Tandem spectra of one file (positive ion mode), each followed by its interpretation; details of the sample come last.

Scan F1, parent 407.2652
strong (>30%): 70.065 [C4H8N+] 84.081 [C5H10N+] 86.097 [C5H12N+] 104.053 120.081 [C8H10N+] 129.102 [C6H13N2O+] 130.086 [C6H12NO2+] 147.113 [C6H15N2O2+] 173.129 [C8H17N2O2+] 233.165 [C14H21N2O+]
medium (5-30%): 56.050 [C3H6N+] 60.045 [C2H6NO+] 72.081 [C4H10N+] 74.060 [C3H8NO+] 84.045 [C4H6NO+] 101.071 [C4H9N2O+] 102.055 [C4H8NO2+] 110.071 [C5H8N3+] 116.071 [C5H10NO2+] 120.067 136.076 [C8H10NO+] 159.077 [C6H11N2O3+] 171.077 [C7H11N2O3+] 189.087 [C7H13N2O4+] 201.123 [C9H17N2O3+] 207.080 [C15H11O+] 207.098 213.124 [C10H17N2O3+]
ID: Tentatively FIK, CCC(C)C(NC(=O)C(N)Cc1ccccc1)C(=O)NC(CCCCN)C(=O)O or a related isomer (C21H34N4O4, [M+H]+). Elutes at 0.6 min.
Candidates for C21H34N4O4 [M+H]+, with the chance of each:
phenylalanylleucyllysine, CC(C)CC(NC(=O)C(N)Cc1ccccc1)C(=O)NC(CCCCN)C(=O)O, p=0.19
FIK, CCC(C)C(NC(=O)C(N)Cc1ccccc1)C(=O)NC(CCCCN)C(=O)O, p=0.13
leucylphenylalanyllysine, CC(C)CC(N)C(=O)NC(Cc1ccccc1)C(=O)NC(CCCCN)C(=O)O, p=0.03
other, p=0.65

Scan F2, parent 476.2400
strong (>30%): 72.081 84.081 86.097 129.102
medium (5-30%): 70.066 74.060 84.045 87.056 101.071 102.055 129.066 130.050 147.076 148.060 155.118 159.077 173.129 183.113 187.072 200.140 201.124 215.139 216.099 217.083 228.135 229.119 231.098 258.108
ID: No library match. Ranked ion formulas (unconfirmed): C24H34N3O7+, score 0.08. By mass alone: 173.129 C8H17N2O2+, 159.077 C6H11N2O3+, 155.118 C8H15N2O+, 147.076 C5H11N2O3+, 130.050 C5H8NO3+, 129.102 C6H13N2O+, 129.066 C5H9N2O2+, 102.055 C4H8NO2+, 101.071 C4H9N2O+, 87.056 C3H7N2O+, 86.097 C5H12N+, 84.081 C5H10N+, 84.045 C4H6NO+, 74.060 C3H8NO+, 72.081 C4H10N+, 70.066 C4H8N+. Elutes at 0.6 min.

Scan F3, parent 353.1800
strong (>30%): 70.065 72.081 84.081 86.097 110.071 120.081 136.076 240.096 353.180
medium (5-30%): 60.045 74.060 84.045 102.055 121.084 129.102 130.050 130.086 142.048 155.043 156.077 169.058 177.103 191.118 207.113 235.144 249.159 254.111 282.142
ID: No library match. Formula: undetermined. By mass alone: 156.077 C6H10N3O2+, 136.076 C8H10NO+, 130.086 C6H12NO2+, 130.050 C5H8NO3+, 129.102 C6H13N2O+, 120.081 C8H10N+, 110.071 C5H8N3+, 102.055 C4H8NO2+, 86.097 C5H12N+, 84.081 C5H10N+, 84.045 C4H6NO+, 74.060 C3H8NO+, 72.081 C4H10N+, 70.065 C4H8N+, 60.045 C2H6NO+. Elutes at 0.7 min.

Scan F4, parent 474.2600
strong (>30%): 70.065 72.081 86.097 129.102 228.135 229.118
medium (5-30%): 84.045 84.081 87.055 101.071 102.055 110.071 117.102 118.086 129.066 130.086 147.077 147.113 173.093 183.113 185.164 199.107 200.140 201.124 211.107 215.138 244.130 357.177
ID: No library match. Ranked ion formulas (unconfirmed): C25H36N3O6+, score 0.49. By mass alone: 173.093 C7H13N2O3+, 147.113 C6H15N2O2+, 147.077 C5H11N2O3+, 130.086 C6H12NO2+, 129.102 C6H13N2O+, 129.066 C5H9N2O2+, 118.086 C5H12NO2+, 117.102 C5H13N2O+, 110.071 C5H8N3+, 102.055 C4H8NO2+, 101.071 C4H9N2O+, 87.055 C3H7N2O+, 86.097 C5H12N+, 84.081 C5H10N+, 84.045 C4H6NO+, 72.081 C4H10N+, 70.065 C4H8N+. Elutes at 0.6 min.

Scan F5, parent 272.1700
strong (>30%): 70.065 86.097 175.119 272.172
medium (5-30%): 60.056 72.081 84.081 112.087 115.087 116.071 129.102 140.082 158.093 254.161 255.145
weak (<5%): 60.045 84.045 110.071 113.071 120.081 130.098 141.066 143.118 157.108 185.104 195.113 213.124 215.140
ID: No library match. Formula: undetermined. By mass alone: 158.093 C6H12N3O2+, 157.108 C6H13N4O+, 140.082 C6H10N3O+, 129.102 C6H13N2O+, 115.087 C5H11N2O+, 112.087 C5H10N3+, 72.081 C4H10N+, 70.065 C4H8N+. Elutes at 0.6 min.

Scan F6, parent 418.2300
strong (>30%): 72.081 [C4H10N+] 86.097 [C5H12N+]
medium (5-30%): 60.045 [C2H6NO+] 70.065 [C4H8N+] 74.060 [C3H8NO+] 84.045 [C4H6NO+] 84.081 [C5H10N+] 87.055 [C3H7N2O+] 87.100 101.071 [C4H9N2O+] 102.055 [C4H8NO2+] 110.071 [C5H8N3+] 116.071 [C5H10NO2+] 129.102 [C6H13N2O+] 143.118 [C7H15N2O+] 159.076 [C6H11N2O3+] 171.112 [C8H15N2O2+] 173.129 [C8H17N2O2+] 175.119 [C6H15N4O2+] 185.165 [C10H21N2O+] 200.139 [C9H18N3O2+] 201.087 [C8H13N2O4+] 201.124 [C9H17N2O3+] 202.082 [C7H12N3O4+] 215.140 [C10H19N2O3+] 216.098 [C8H14N3O4+] 217.083 [C8H13N2O5+] 231.098 [C9H15N2O5+]
ID: Best ion formula, uncertain: C17H32N5O7+. A better scan would help confirm this. Elutes at 0.7 min.

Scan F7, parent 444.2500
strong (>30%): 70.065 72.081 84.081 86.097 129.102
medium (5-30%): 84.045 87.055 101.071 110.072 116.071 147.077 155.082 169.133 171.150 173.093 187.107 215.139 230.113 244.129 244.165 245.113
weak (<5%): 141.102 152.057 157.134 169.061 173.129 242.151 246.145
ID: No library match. Ranked ion formulas (unconfirmed): C24H34N3O5+, score 0.23. By mass alone: 173.093 C7H13N2O3+, 171.150 C9H19N2O+, 169.133 C9H17N2O+, 155.082 C7H11N2O2+, 147.077 C5H11N2O3+, 129.102 C6H13N2O+, 116.071 C5H10NO2+, 110.072 C5H8N3+, 101.071 C4H9N2O+, 87.055 C3H7N2O+, 86.097 C5H12N+, 84.081 C5H10N+, 84.045 C4H6NO+, 72.081 C4H10N+, 70.065 C4H8N+. Elutes at 0.7 min.

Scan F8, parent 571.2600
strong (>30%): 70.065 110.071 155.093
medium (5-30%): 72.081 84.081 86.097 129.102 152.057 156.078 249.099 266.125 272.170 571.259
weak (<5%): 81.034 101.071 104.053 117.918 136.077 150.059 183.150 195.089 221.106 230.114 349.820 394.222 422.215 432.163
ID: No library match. Formula: undetermined. By mass alone: 155.093 C6H11N4O+, 129.102 C6H13N2O+, 110.071 C5H8N3+, 86.097 C5H12N+, 84.081 C5H10N+, 72.081 C4H10N+, 70.065 C4H8N+. Elutes at 0.6 min.

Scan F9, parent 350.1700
strong (>30%): 70.065 [C4H8N+] 86.097 [C5H12N+] 173.129 [C8H17N2O2+]
medium (5-30%): 60.045 [C2H6NO+] 72.081 [C4H10N+] 74.060 [C3H8NO+] 84.044 [C4H6NO+] 84.081 [C5H10N+] 101.071 [C4H9N2O+] 104.053 110.071 [C5H8N3+] 116.071 [C5H10NO2+] 120.081 [C8H10N+] 129.102 [C6H13N2O+] 130.065 [C9H8N+] 136.076 [C8H10NO+] 141.102 [C7H13N2O+] 156.079 172.116 183.113 [C9H15N2O2+] 188.071 [C11H10NO2+] 189.087 [C7H13N2O4+] 201.124 [C9H17N2O3+] 217.137 223.108 [C11H15N2O3+] 229.119 [C10H17N2O4+] 237.134 279.135 [C14H19N2O4+ loss of C3H5NO]
ID: Best ion formula, uncertain: C17H24N3O5+. A better scan would help confirm this. Elutes at 0.7 min.
Candidates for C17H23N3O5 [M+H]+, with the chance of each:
Pro-Tyr-Ala, CC(NC(=O)C(Cc1ccc(O)cc1)NC(=O)C1CCCN1)C(=O)O, p=0.35
other, p=0.65

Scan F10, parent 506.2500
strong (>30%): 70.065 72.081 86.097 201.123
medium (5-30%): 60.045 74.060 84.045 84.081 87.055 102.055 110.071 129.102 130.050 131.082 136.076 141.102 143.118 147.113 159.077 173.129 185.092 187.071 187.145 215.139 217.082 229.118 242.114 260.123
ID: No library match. Ranked ion formulas (unconfirmed): C25H36N3O8+, score 0.51. Top candidate: [M+H]+ of C25H35N3O8. If C25H36N3O8+: peaks explained: 242.114 C10H16N3O4+, 229.118 C10H17N2O4+, 217.082 C8H13N2O5+, 215.139 C10H19N2O3+, 201.123 C9H17N2O3+, 187.145 C9H19N2O2+, 187.071 C7H11N2O4+, 185.092 C8H13N2O3+, 173.129 C8H17N2O2+, 159.077 C6H11N2O3+, 147.113 C6H15N2O2+, 143.118 C7H15N2O+, 141.102 C7H13N2O+, 136.076 C8H10NO+, 131.082 C5H11N2O2+, 130.050 C5H8NO3+, 129.102 C6H13N2O+, 110.071 C5H8N3+, 102.055 C4H8NO2+, 87.055 C3H7N2O+, 86.097 C5H12N+, 84.081 C5H10N+, 84.045 C4H6NO+, 74.060 C3H8NO+, 72.081 C4H10N+, 70.065 C4H8N+, 60.045 C2H6NO+. Elutes at 0.6 min.

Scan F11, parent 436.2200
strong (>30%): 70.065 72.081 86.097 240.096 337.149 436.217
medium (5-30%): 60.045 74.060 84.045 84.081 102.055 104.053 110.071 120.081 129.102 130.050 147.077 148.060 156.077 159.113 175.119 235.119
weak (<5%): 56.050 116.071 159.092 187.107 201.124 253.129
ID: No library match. Formula: undetermined. By mass alone: 159.113 C7H15N2O2+, 159.092 C10H11N2+, 156.077 C6H10N3O2+, 147.077 C5H11N2O3+, 130.050 C5H8NO3+, 129.102 C6H13N2O+, 120.081 C8H10N+, 116.071 C5H10NO2+, 110.071 C5H8N3+, 102.055 C4H8NO2+, 86.097 C5H12N+, 84.081 C5H10N+, 84.045 C4H6NO+, 74.060 C3H8NO+, 72.081 C4H10N+, 70.065 C4H8N+, 60.045 C2H6NO+, 56.050 C3H6N+. Elutes at 0.7 min.

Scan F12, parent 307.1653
strong (>30%): 86.097 [C5H12N+] 159.092 [C10H11N2+] 307.165 [precursor]
medium (5-30%): 58.066 [C3H8N+] 60.045 [C2H6NO+] 70.066 [C4H8N+] 72.081 [C4H10N+] 74.060 [C3H8NO+] 84.045 [C4H6NO+] 84.081 [C5H10N+] 102.055 [C4H8NO2+] 110.071 129.066 [C5H9N2O2+] 129.102 [C6H13N2O+] 130.050 [C5H8NO3+] 130.065 [C9H8N+] 132.081 [C9H10N+] 132.102 [C6H14NO2+] 144.081 [C10H10N+] 147.077 [C5H11N2O3+] 160.096 170.060 175.072 [C6H11N2O4+] 175.119 261.160 [C15H21N2O2+ loss of CH2O2] 289.118 290.122
weak (<5%): 156.077
ID: Ion formula C16H23N2O4+; adduct and structure open. A better scan would help confirm this. Elutes at 0.6 min.

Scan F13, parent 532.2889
strong (>30%): 84.081 [C5H10N+] 86.097 [C5H12N+] 129.102 [C6H13N2O+] 159.092 [C10H11N2+] 204.135 [C8H18N3O3+]
medium (5-30%): 70.066 [C4H8N+] 72.081 [C4H10N+] 74.060 [C3H8NO+] 84.045 [C4H6NO+] 101.071 [C4H9N2O+] 101.108 [C5H13N2+] 110.071 [C5H8N3+] 112.051 [C4H6N3O+] 115.087 [C5H11N2O+] 130.065 [C9H8N+] 130.086 [C6H12NO2+] 147.077 [C5H11N2O3+] 147.113 [C6H15N2O2+] 157.134 [C8H17N2O+] 185.128 [C9H17N2O2+] 186.123 [C8H16N3O2+] 187.087 [C11H11N2O+] 187.108 [C8H15N2O3+] 187.144 [C9H19N2O2+] 197.166 [C11H21N2O+] 215.139 [C10H19N2O3+] 390.212 532.286 [precursor]
ID: Best ion formula, uncertain: C25H38N7O6+. Elutes at 0.6 min.
Candidates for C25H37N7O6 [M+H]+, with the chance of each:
CC(N)C(=O)NC(C)C(=O)NC(Cc1c[nH]c2ccccc12)C(=O)NCC(=O)NC(CCCCN)C(=O)O, p=0.17
other, p=0.83

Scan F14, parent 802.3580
strong (>30%): 86.097 [C5H12N+]
medium (5-30%): 70.065 [C4H8N+] 84.045 [C4H6NO+] 101.071 [C4H9N2O+] 183.149 [C10H19N2O+] 185.092 [C8H13N2O3+] 196.060 [C9H10NO4+] 213.088 225.099 [C9H13N4O3+] 326.172 454.230
weak (<5%): 69.070 143.941 148.063 188.104 211.144 217.082 226.083 [C9H12N3O4+] 243.111 244.148 308.162 422.387 459.184 561.903
ID: C32H52N9O15+; most likely C32H51N9O15 as [M+H]+. No structure assigned. Elutes at 0.7 min.
Candidates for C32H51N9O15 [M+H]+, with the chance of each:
CCC(C)C(NC(=O)C1CCCN1C(=O)C(N)CC(=O)O)C(=O)NC(CCC(N)=O)C(=O)NC(CC(N)=O)C(=O)NC(C(=O)NC(CC(=O)O)C(=O)O)C(C)O (in silico), p=0.17
other, p=0.83

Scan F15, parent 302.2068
strong (>30%): 72.081 [C4H10N+] 86.097 [C5H12N+] 185.165 [C10H21N2O+]
medium (5-30%): 70.065 [C4H8N+] 84.045 [C4H6NO+] 84.081 [C5H10N+] 110.071 [C5H8N3+] 129.102 [C6H13N2O+] 130.086 [C6H12NO2+] 144.081 [C10H10N+] 147.113 [C6H15N2O2+] 170.060 189.124 [C8H17N2O3+] 213.160 [C11H21N2O2+ loss of C3H7NO2]
weak (<5%): 55.055 60.045 [C2H6NO+] 69.070 71.069 87.055 87.100 88.039 [C3H6NO2+] 102.091 127.087 130.065 [C9H8N+] 143.118 156.077 [C6H10N3O2+] 197.128 203.139
ID: Tentatively Ile-Val-Ala, CCC(C)C(N)C(=O)NC(C(=O)NC(C)C(=O)O)C(C)C or a related isomer (C14H27N3O4, [M+H]+). Elutes at 0.6 min.
Candidates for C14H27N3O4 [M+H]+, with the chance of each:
Ile-Val-Ala, CCC(C)C(N)C(=O)NC(C(=O)NC(C)C(=O)O)C(C)C, p=0.24
Val-Ile-Ala, CCC(C)C(NC(=O)C(N)C(C)C)C(=O)NC(C)C(=O)O, p=0.04
Leu-Val-Ala, CC(C)CC(N)C(=O)NC(C(=O)NC(C)C(=O)O)C(C)C, p=0.03
other, p=0.69

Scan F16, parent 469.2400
strong (>30%): 110.071 [C5H8N3+]
medium (5-30%): 70.065 [C4H8N+] 72.081 [C4H10N+] 84.081 [C5H10N+] 86.097 [C5H12N+] 102.055 [C4H8NO2+] 120.081 [C8H10N+] 129.102 [C6H13N2O+] 136.076 [C8H10NO+] 138.066 [C6H8N3O+] 156.077 [C6H10N3O2+] 182.081 [C9H12NO3+] 209.140 [C10H17N4O+] 217.082 [C8H13N2O5+] 223.156 [C11H19N4O+] 237.135 [C11H17N4O2+] 239.114 [C10H15N4O3+] 251.151 [C12H19N4O2+] 267.109 [C11H15N4O4+] 469.233
weak (<5%): 84.045 111.075 176.082 178.135 [C10H16N3+] 189.088 209.104 [C9H13N4O2+] 221.104 [C10H13N4O2+] 249.098 [C11H13N4O3+]
ID: C20H33N6O7+; most likely C20H32N6O7 as [M+H]+. No structure assigned. Likely class: Polypeptides. A better scan would help confirm this. Elutes at 0.6 min.
Candidates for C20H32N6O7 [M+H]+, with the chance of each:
CC(C)CC(NC(=O)C(C)NC(=O)C(CCC(=O)O)NC(=O)C(N)Cc1cnc[nH]1)C(=O)O (in silico), p=0.10
CCC(C)C(NC(=O)C(C)NC(=O)C(CCC(=O)O)NC(=O)C(N)Cc1cnc[nH]1)C(=O)O (in silico), p=0.06
other, p=0.84

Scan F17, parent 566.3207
strong (>30%): 84.081 [C5H10N+] 120.081 [C8H10N+]
medium (5-30%): 70.065 [C4H8N+] 84.045 [C4H6NO+] 86.096 [C5H12N+] 101.071 102.056 [C4H8NO2+] 104.053 110.071 136.076 [C8H10NO+] 141.066 231.150 237.134 337.150 566.321 [precursor]
weak (<5%): 60.081 [C3H10N+] 72.081 102.091 [C5H12NO+] 102.128 [C6H16N+] 121.987 136.871 256.133 [C16H18NO2+] 338.978 346.794 379.098 462.557 479.012
ID: Best ion formula, uncertain: C28H50NNaO7P+. This spectrum alone may not be enough to confirm it. Elutes at 0.7 min.

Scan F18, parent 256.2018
strong (>30%): 84.081 [C5H10N+] 86.097 [C5H12N+] 183.150 [C10H19N2O+ loss of C3H7NO] 228.207 [C12H26N3O+ loss of CO]
medium (5-30%): 58.066 [C3H8N+] 60.045 [C2H6NO+] 70.066 [C4H8N+] 72.081 [C4H10N+] 110.071 [C5H8N3+] 112.087 [C5H10N3+] 129.102 [C6H13N2O+] 129.139 [C7H17N2+] 138.128 [C9H16N+] 156.077 [C6H10N3O2+] 157.109 157.134 [C8H17N2O+ loss of C5H9NO] 167.154 [C10H19N2+ loss of C3H7NO2] 228.182 256.203 [precursor]
weak (<5%): 84.045 [C4H6NO+] 98.097 [C6H12N+] 112.112 [C7H14N+] 115.087 120.081 169.134 211.156
ID: Best ion formula, uncertain: C13H26N3O2+. Elutes at 0.7 min.

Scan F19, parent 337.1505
strong (>30%): 120.081 [C8H10N+] 177.102 [C10H13N2O+]
medium (5-30%): 70.065 [C4H8N+] 72.081 [C4H10N+] 76.040 [C2H6NO2+] 86.097 [C5H12N+] 133.061 [C4H9N2O3+] 205.097 [C11H13N2O2+]
weak (<5%): 84.045 84.081 [C5H10N+] 110.071 121.084 127.087 129.102 [C6H13N2O+] 178.106 290.113 319.140 [C15H19N4O4+ loss of H2O]
ID: Tentatively NCC(=O)NC(Cc1ccccc1)C(=O)NCC(=O)NCC(=O)O or a related isomer (C15H20N4O5, [M+H]+). Elutes at 0.6 min.
Candidates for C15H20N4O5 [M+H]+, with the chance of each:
NCC(=O)NC(Cc1ccccc1)C(=O)NCC(=O)NCC(=O)O, p=0.52
other, p=0.48

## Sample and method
Organism: Mus musculus
Acquired on: Q Exactive
Sample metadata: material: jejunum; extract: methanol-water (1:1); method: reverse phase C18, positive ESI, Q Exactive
Project: ABX 3D Mouse Plates 1-16
